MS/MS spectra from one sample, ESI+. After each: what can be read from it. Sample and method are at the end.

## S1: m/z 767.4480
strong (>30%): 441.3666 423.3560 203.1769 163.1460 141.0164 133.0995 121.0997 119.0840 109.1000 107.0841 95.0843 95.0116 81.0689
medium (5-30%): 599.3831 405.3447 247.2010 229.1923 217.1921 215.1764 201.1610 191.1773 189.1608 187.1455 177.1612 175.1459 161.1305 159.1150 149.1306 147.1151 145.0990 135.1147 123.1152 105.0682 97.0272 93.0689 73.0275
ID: Unassigned. Eluted at 6.2 min.

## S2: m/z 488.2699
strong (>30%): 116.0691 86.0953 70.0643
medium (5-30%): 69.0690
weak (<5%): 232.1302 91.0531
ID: Small ions: 70.0643 C4H8N+, 69.0690 C5H9+. Eluted at 6.2 min.

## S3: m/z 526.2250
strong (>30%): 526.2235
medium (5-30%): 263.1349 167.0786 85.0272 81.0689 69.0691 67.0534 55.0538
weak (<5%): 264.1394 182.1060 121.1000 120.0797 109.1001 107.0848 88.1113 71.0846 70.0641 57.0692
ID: Small ions: 107.0848 C8H11+, 88.1113 C5H14N+, 69.0691 C5H9+, 67.0534 C5H7+, 57.0692 C4H9+, 55.0538 C4H7+. Eluted at 6.2 min.

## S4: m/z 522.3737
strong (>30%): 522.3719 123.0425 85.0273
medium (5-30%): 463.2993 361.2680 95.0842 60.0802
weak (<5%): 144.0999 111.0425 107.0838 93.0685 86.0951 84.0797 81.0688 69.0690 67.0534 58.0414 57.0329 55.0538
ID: Small ions: 60.0802 C3H10N+. Candidate ion formulas, none certain: C29H52N3O3S+ (73% of fragment height). Eluted at 6.2 min.

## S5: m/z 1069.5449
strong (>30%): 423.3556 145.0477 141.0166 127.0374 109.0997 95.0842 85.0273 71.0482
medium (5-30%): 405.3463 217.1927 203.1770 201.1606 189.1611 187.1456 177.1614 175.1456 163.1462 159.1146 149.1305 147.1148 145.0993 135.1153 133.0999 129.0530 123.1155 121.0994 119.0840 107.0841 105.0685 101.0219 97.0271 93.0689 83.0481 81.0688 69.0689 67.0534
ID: Small ions: 67.0534 C5H7+. Eluted at 6.3 min.

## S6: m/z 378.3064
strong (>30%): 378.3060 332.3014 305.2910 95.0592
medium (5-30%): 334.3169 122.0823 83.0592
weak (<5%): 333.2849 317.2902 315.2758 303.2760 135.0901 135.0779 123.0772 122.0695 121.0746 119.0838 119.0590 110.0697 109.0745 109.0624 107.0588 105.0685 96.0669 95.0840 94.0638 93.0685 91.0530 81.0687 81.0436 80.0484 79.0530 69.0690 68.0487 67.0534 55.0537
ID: Losses from the precursor: CO2 to 334.3169, CH2O2 to 332.3014. Small ions: 68.0487 C4H6N+. Eluted at 6.3 min.

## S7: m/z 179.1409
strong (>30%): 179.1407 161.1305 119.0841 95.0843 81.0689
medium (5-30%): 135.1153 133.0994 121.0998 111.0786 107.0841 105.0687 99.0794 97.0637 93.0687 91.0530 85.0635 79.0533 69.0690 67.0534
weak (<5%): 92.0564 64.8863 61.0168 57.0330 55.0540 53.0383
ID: Losses from the precursor: H2O to 161.1305, C2H6O to 133.0994. Small ions: 67.0534 C5H7+, 57.0330 C3H5O+. Eluted at 6.3 min.

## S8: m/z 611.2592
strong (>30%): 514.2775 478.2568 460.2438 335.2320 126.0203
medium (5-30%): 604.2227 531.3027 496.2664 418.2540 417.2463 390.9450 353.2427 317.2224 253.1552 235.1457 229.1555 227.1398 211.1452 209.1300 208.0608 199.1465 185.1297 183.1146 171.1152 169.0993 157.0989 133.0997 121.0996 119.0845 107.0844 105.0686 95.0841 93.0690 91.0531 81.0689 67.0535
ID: Losses from the precursor: SO3 to 531.3027. Small ions: 93.0690 C7H9+, 67.0535 C5H7+. Eluted at 6.3 min.

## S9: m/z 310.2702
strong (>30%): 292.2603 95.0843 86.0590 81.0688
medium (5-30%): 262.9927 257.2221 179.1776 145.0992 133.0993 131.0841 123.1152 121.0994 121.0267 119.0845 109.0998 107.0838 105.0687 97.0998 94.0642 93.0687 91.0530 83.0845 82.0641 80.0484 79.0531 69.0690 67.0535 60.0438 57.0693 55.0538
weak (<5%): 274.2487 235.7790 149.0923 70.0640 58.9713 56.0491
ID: Losses from the precursor: H2O to 292.2603. Small ions: 67.0535 C5H7+, 60.0438 C2H6NO+, 57.0693 C4H9+, 55.0538 C4H7+. Eluted at 6.3 min.

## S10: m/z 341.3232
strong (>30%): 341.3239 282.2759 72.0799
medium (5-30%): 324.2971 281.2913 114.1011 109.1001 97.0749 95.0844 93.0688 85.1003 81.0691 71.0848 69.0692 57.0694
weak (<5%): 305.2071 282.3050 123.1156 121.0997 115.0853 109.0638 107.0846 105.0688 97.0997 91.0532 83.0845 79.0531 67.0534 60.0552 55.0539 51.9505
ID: Losses from the precursor: NH3 to 324.2971. Small ions: 81.0691 C6H9+, 72.0799 C4H10N+, 71.0848 C5H11+, 69.0692 C5H9+, 67.0534 C5H7+, 57.0694 C4H9+, 55.0539 C4H7+. Eluted at 6.4 min.

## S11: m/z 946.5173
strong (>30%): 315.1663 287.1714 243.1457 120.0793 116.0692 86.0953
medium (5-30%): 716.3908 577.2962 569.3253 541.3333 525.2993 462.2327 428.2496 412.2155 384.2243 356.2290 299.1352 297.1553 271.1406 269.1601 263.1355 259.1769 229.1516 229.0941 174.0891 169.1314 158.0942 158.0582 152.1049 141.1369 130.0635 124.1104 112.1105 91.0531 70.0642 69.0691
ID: Small ions: 69.0691 C5H9+. Eluted at 6.4 min.

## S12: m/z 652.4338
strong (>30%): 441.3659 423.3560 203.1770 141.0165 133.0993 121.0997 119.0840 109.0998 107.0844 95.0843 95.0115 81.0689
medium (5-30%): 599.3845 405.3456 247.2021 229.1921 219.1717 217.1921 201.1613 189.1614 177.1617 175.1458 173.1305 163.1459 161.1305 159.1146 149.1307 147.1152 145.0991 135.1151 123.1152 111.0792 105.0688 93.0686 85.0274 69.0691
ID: Small ions: 69.0691 C5H9+. Eluted at 6.4 min.

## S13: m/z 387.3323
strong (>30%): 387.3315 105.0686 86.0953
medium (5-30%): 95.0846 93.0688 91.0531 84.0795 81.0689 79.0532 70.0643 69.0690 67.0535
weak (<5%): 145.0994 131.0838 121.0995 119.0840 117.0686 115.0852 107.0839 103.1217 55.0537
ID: Small ions: 70.0643 C4H8N+, 69.0690 C5H9+, 67.0535 C5H7+. Eluted at 6.4 min.

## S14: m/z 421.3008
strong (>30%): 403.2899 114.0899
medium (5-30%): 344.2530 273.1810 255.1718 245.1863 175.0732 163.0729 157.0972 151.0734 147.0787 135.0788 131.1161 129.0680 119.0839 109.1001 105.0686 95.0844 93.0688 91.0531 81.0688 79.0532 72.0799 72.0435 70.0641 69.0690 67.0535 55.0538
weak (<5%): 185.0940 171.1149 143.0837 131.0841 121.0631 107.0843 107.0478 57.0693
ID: Losses from the precursor: H2O to 403.2899. Small ions: 157.0972 C7H13N2O2+, 72.0799 C4H10N+, 69.0690 C5H9+, 67.0535 C5H7+, 55.0538 C4H7+. Eluted at 6.4 min.

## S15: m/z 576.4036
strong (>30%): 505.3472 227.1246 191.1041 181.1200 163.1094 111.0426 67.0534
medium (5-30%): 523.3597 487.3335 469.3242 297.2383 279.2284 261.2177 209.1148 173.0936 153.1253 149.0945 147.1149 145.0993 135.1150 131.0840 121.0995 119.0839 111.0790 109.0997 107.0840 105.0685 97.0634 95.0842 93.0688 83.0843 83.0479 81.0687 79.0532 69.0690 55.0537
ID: Small ions: 69.0690 C5H9+, 67.0534 C5H7+, 55.0537 C4H7+. Eluted at 6.5 min.

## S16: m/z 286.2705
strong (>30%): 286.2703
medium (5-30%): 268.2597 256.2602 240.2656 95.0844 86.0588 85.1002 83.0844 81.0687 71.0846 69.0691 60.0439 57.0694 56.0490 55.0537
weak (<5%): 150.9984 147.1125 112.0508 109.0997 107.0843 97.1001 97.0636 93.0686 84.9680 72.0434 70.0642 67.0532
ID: Losses from the precursor: H2O to 268.2597, CH2O to 256.2602, CH2O2 to 240.2656. Small ions: 69.0691 C5H9+, 60.0439 C2H6NO+, 57.0694 C4H9+, 56.0490 C3H6N+, 55.0537 C4H7+. Eluted at 6.5 min.

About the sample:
Source: Mus musculus
Instrument: Q Exactive
This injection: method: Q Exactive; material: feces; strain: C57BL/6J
Study: Hyperglycemic Gut Antibiotic Resilience
